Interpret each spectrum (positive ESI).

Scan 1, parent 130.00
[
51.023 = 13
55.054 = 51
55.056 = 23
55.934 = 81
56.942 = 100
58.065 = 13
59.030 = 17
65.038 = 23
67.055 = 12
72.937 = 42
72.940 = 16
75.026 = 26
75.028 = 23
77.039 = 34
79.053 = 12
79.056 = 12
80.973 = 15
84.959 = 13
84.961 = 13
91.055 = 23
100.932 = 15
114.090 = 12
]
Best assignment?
Unassigned. Observed at 475 s.

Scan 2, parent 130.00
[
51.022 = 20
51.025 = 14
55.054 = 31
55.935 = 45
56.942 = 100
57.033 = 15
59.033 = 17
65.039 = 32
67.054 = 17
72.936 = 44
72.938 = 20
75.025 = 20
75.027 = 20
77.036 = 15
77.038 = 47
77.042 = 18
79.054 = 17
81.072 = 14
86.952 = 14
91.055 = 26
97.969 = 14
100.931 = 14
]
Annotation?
Unassigned. Observed at 484 s.

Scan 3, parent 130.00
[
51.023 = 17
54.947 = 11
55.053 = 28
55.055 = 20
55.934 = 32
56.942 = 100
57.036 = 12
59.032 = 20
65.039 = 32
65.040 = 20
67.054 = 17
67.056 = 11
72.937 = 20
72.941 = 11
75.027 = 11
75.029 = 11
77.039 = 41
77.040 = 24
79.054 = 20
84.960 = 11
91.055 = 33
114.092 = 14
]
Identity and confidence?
No confident match or formula. Observed at 485 s.

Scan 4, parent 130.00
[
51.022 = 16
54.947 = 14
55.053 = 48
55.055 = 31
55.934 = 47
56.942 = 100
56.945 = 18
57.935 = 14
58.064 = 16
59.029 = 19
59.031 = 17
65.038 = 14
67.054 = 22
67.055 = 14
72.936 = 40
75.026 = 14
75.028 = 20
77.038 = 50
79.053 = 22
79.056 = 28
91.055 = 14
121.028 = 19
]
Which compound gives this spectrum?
Unassigned. Observed at 485 s.

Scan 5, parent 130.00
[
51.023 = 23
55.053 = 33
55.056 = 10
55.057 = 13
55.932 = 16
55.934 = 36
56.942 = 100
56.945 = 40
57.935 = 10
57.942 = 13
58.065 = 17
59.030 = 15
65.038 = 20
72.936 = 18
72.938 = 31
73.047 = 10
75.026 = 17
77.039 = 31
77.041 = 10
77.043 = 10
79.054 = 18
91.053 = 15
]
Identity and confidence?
No confident match or formula. Observed at 488 s.

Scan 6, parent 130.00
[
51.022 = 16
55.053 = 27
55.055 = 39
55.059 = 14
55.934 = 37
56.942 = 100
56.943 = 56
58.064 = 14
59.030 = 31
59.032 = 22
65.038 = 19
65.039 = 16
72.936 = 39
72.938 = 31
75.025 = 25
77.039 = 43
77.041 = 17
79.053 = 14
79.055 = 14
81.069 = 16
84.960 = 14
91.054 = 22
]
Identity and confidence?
No annotation. Observed at 489 s.

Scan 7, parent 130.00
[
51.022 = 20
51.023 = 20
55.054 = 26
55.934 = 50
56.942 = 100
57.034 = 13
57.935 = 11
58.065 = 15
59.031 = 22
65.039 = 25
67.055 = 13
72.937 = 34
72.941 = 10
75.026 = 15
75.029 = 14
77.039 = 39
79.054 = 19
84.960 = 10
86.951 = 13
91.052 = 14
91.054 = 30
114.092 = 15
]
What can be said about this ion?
No confident match or formula. Observed at 489 s.

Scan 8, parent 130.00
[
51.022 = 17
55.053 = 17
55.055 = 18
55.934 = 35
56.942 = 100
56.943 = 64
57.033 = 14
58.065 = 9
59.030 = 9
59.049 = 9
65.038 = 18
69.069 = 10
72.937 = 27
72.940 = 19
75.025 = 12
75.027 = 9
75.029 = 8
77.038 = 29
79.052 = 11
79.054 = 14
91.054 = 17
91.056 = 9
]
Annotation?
Unknown. Observed at 496 s.

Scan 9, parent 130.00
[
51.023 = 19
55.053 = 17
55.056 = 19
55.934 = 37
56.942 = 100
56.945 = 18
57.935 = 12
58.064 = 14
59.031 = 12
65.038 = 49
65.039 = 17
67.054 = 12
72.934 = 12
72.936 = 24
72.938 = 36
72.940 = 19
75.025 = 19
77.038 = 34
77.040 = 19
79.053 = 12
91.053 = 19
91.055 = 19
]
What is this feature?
No confident match or formula. Observed at 500 s.

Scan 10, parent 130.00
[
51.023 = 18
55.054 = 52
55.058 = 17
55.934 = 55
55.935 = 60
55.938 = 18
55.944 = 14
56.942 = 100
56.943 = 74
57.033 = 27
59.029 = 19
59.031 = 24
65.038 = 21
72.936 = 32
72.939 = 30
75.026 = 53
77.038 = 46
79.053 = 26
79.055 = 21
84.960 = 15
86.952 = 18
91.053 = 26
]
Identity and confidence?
Unassigned. Observed at 502 s.

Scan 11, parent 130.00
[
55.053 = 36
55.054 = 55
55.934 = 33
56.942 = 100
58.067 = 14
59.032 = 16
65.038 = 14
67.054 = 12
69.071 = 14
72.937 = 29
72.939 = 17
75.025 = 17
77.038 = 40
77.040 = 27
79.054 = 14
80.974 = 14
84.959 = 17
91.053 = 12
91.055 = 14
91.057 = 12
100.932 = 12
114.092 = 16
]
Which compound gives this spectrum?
Unknown. Observed at 503 s.

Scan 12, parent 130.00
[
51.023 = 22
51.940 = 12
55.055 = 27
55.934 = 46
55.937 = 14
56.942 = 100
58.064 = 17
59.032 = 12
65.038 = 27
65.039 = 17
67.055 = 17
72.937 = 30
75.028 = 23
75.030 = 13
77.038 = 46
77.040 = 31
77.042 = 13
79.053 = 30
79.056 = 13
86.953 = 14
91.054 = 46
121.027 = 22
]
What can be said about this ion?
No confident match or formula. Observed at 504 s.

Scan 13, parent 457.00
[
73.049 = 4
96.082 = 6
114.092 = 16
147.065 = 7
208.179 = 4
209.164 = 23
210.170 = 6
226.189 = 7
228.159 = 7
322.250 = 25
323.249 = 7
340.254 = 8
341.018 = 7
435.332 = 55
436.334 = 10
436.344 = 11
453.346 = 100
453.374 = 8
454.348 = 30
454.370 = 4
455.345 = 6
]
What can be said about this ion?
Small ions: 147.065 C6H11O4+, 114.092 C6H12NO+. Observed at 505 s.

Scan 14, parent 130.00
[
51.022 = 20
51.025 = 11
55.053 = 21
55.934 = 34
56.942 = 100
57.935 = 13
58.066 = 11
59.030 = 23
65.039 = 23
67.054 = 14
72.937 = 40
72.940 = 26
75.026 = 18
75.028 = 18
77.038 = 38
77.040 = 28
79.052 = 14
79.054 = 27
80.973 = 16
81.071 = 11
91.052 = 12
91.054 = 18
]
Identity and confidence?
Unknown. Observed at 505 s.

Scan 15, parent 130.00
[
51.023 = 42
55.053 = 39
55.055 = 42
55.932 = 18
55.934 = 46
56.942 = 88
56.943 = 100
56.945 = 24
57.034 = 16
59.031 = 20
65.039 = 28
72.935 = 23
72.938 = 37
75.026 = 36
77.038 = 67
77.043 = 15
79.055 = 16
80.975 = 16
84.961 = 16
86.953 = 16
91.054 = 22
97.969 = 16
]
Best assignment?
Not annotated. Observed at 508 s.

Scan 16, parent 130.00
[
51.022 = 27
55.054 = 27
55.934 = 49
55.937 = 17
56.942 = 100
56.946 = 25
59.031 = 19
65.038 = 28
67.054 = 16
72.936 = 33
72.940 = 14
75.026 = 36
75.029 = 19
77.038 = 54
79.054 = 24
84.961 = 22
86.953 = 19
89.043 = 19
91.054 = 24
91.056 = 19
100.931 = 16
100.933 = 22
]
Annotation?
Unknown. Observed at 509 s.

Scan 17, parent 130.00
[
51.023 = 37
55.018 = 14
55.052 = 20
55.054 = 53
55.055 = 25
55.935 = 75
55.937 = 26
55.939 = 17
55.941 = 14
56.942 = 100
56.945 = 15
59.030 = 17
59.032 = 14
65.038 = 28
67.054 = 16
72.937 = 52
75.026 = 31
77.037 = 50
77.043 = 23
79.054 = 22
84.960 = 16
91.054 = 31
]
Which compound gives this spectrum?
Not annotated. Observed at 513 s.

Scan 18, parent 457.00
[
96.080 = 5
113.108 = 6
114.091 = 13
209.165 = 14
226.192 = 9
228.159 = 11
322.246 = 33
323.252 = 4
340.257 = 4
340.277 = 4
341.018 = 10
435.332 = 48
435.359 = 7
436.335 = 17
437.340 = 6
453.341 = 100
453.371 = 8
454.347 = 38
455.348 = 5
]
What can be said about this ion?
Small ions: 114.091 C6H12NO+, 96.080 C6H10N+. Observed at 513 s.

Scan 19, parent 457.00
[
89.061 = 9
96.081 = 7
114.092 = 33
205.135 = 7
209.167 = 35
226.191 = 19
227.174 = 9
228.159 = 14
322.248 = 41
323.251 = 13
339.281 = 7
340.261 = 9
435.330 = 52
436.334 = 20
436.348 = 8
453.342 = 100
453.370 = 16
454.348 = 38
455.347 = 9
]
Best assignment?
Small ions: 114.092 C6H12NO+, 96.081 C6H10N+. Observed at 514 s.

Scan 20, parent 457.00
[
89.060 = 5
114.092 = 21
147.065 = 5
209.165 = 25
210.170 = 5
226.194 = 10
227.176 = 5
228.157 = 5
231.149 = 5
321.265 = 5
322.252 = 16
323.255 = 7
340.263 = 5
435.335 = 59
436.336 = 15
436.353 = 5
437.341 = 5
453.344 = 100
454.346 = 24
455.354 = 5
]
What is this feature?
Small ions: 147.065 C6H11O4+, 114.092 C6H12NO+. Observed at 514 s.

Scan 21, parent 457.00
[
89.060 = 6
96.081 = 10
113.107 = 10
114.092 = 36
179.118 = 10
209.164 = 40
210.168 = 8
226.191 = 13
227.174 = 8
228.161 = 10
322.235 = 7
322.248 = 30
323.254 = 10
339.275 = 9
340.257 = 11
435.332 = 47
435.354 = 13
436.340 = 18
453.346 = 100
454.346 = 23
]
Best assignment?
Small ions: 114.092 C6H12NO+, 113.107 C6H13N2+, 96.081 C6H10N+, 89.060 C4H9O2+. Observed at 515 s.

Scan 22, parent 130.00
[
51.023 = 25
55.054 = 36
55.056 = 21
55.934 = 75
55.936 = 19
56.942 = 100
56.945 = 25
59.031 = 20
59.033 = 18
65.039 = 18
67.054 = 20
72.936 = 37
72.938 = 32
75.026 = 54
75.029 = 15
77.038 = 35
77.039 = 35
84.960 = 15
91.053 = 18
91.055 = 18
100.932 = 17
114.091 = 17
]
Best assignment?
No confident match or formula. Observed at 518 s.

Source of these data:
This injection: method: in-house method, reversed-phase LC-HRMS; run type: blank
Repository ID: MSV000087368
